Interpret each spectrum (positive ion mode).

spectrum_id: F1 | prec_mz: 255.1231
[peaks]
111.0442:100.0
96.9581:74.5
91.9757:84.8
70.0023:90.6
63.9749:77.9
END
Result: Best ion formula, uncertain: C13H19O5+. A better scan would help confirm this. Some main peaks are unassigned, so the spectrum may be mixed. The spectrum may be mixed. RT 306 s. Energy setting: 30.

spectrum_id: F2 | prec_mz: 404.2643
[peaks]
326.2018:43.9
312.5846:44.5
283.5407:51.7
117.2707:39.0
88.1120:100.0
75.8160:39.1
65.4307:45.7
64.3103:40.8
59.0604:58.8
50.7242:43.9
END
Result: Best ion formula, uncertain: C20H38NO7+. A better scan would help confirm this. Some main peaks are unassigned, so the spectrum may be mixed. RT 305 s. Energy setting: 30.

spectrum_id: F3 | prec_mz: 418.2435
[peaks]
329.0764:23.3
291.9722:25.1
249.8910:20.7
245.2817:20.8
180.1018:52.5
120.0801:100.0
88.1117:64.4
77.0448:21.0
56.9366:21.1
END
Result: Tentative formulas, best first: C20H36NO8+ (score 0.55, explains 47%). Fragments with one fitting formula: 120.0801 C8H10N+, 88.1117 C5H14N+. Commonly read as 120.0801 (phenylalanine immonium), though other structures fit. The spectrum may be mixed. RT 306 s. Energy setting: 30.

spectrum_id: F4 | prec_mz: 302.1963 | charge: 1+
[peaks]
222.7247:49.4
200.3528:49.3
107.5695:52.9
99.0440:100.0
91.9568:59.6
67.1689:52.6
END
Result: The ion is C15H28NO5+. A better scan would help confirm this. Some main peaks are unassigned, so the spectrum may be mixed. RT 306 s. Energy setting: 30.

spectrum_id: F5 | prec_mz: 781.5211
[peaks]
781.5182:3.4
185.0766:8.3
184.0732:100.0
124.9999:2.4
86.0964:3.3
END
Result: Tentatively the lipid PS O-37:6 (C43H74NO9P, [M+H]+). What was isolated is the M+1 isotope of that ion. Estimated probability 0.67. RT 305 s. Energy setting: 30.

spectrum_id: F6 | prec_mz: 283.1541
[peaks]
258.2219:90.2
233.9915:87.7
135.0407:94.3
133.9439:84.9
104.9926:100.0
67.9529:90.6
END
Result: Best ion formula, uncertain: C15H23O5+. A better scan would help confirm this. Some main peaks are unassigned, so the spectrum may be mixed. The spectrum may be mixed. RT 306 s. Energy setting: 30.

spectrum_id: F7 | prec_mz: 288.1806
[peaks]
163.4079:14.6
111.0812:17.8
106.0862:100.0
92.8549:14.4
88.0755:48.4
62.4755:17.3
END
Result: C14H26NO5+; most likely C14H25NO5 as [M+H]+. No structure assigned. Estimated probability 0.75. The spectrum may be mixed. RT 306 s. Energy setting: 30.
Candidates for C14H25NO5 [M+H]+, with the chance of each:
  O=C(O)CC1(CC(=O)N(CCO)CCO)CCCCC1: 0.16
  something else: 0.84

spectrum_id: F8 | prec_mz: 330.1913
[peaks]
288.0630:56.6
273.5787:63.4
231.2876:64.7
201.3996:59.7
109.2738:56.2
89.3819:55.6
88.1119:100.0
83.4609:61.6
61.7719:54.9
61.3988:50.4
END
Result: Best ion formula, uncertain: C16H28NO6+. A better scan would help confirm this. Some main peaks are unassigned, so the spectrum may be mixed. The spectrum may be mixed. RT 306 s. Energy setting: 30.

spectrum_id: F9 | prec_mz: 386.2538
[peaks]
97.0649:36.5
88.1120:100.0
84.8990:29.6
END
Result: Best ion formula, uncertain: C20H36NO6+. A better scan would help confirm this. Estimated probability 0.88. The spectrum may be mixed. RT 305 s. Energy setting: 30.

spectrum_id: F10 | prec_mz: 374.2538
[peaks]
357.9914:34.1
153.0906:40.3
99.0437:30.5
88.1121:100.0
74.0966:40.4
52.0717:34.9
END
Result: Main product ions: 88.1121 C5H14N+, 74.0966 C4H12N+. Best ion formula, uncertain: C19H36NO6+. Estimated probability 0.62. The spectrum may be mixed. RT 306 s. Energy setting: 30.

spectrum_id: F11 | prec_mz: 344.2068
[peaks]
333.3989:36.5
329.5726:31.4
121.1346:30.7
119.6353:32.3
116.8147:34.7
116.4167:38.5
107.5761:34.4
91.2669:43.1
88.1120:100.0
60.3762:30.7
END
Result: Best ion formula, uncertain: C17H30NO6+. Another ion of the same compound would help confirm this. Some main peaks are unassigned, so the spectrum may be mixed. The spectrum may be mixed. RT 306 s. Energy setting: 30.

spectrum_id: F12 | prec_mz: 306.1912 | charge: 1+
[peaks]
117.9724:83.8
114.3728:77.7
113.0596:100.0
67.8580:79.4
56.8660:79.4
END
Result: The ion is C14H28NO6+. A better scan would help confirm this. Some main peaks are unassigned, so the spectrum may be mixed. RT 306 s. Energy setting: 30.

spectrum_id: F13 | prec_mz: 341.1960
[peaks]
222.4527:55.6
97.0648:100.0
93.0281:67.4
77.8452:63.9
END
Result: Best ion formula, uncertain: C18H29O6+. Another ion of the same compound would help confirm this. RT 305 s. Energy setting: 30.

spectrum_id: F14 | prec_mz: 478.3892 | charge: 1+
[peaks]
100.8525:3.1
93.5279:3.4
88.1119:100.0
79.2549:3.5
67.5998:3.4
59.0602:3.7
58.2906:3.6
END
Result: Best ion formula, uncertain: C29H52NO4+. Estimated probability 0.68. RT 307 s. Energy setting: 30.

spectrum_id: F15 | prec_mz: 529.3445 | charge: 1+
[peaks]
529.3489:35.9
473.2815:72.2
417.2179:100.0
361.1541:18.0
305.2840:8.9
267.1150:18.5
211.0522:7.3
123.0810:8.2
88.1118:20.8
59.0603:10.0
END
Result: Fragments: 473.2815 C28H42O4P+, 417.2179 C24H34O4P+, 305.2840 C21H37O+, 267.1150 C14H20O3P+. Best ion formula, uncertain: C32H50O4P+. Estimated probability 0.52. RT 306 s. Energy setting: 30.

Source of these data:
Organism or sample type: Caenorhabditis elegans
Instrument: Thermo Orbitrap ID-X Tribrid
This injection: medium: NGM plates with OP50, 51 mM NaCl; time: day 1 adult; genotype: osm-8(dr170) ptr-23(dr180) double mutant; method: positive mode lipidomics, C18; material: whole worms (day 1 adults); chromatography: Reversed phase; Thermo Accucore Vanquish C18+ UHPLC (100 x 2.1mm, 1.5um)
Study: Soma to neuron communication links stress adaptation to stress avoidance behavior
